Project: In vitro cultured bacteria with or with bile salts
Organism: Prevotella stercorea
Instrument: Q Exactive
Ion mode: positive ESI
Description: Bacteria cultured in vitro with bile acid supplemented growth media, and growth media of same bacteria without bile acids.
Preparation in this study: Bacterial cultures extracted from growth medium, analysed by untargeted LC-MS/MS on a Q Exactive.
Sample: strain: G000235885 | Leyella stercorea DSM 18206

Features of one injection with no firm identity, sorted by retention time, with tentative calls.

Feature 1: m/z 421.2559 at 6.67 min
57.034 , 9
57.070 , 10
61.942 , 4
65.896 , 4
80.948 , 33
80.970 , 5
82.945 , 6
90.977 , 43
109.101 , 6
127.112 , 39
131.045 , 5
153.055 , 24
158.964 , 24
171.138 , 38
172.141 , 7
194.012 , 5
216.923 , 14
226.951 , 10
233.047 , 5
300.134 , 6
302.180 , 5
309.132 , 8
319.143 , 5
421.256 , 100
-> Composition C22H38NaO6+; not identified further. Another ion of the same compound would help confirm this.

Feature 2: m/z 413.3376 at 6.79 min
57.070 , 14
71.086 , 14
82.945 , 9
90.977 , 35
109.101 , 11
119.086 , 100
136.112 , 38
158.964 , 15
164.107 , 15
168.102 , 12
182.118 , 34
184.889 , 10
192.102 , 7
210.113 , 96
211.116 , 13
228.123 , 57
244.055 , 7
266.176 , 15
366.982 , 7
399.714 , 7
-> Ion C23H45N2O4+, likely [M+NH4]+ of C23H41NO4; structure open. Class: Fatty Acyls. Estimated probability 0.87.
Assigned peaks: 228.123 = C11H18NO4+ loss of C12H27N; 210.113 = C11H16NO3+; 192.102 = C11H14NO2+; 182.118 = C10H16NO2+; 168.102 = C9H14NO2+; 164.107 = C10H14NO+; 136.112 = C9H14N+; 119.086 = C9H11+; 109.101 = C8H13+; 71.086 = C5H11+; 57.070 = C4H9+

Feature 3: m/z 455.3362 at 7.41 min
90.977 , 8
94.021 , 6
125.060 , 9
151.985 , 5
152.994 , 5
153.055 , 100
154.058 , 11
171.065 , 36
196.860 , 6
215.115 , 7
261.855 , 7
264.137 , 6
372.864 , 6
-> Ion formula probably C26H47O6+. Another ion of the same compound would help confirm this. Estimated probability 0.87.
Assigned peaks: 171.065 = C8H11O4+; 153.055 = C8H9O3+; 125.060 = C7H9O2+

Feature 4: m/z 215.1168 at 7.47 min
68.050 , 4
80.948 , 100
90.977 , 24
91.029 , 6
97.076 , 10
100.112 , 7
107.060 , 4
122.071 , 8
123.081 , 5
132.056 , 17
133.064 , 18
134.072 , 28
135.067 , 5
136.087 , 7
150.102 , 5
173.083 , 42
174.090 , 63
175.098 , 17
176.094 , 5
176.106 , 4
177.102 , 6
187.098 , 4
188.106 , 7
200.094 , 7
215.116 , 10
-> Small ions: 173.083 C9H9N4+, 100.112 C6H14N+, 97.076 C5H9N2+, 91.029 C5H3N2+. No formula scored well. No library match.

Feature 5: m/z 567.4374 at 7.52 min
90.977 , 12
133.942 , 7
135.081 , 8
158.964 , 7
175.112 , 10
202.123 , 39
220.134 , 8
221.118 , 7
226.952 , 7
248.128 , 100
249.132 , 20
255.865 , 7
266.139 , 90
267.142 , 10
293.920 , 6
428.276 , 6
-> Small ions: 135.081 C9H11O+. Ranked ion formulas (unconfirmed): C32H59N2O6+ 0.39. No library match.

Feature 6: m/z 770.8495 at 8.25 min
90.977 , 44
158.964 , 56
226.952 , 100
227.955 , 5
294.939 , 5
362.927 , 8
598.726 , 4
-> Reads as salt cluster ion (C11H11O22Na12+). This scan alone may not settle the call. Estimated probability 0.83.

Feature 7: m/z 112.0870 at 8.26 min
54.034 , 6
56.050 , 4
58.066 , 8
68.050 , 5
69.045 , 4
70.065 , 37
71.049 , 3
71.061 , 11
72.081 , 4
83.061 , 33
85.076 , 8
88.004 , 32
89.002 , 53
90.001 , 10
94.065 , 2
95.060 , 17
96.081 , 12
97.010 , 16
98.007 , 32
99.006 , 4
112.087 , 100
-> Ion C5H10N3+, likely [M+H]+ of C5H9N3; structure open.

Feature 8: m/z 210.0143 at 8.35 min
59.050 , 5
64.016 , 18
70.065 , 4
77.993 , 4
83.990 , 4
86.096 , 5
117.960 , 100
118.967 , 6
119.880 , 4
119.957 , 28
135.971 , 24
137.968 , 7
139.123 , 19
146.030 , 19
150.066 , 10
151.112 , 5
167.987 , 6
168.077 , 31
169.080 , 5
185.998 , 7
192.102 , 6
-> No formula scored well. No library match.
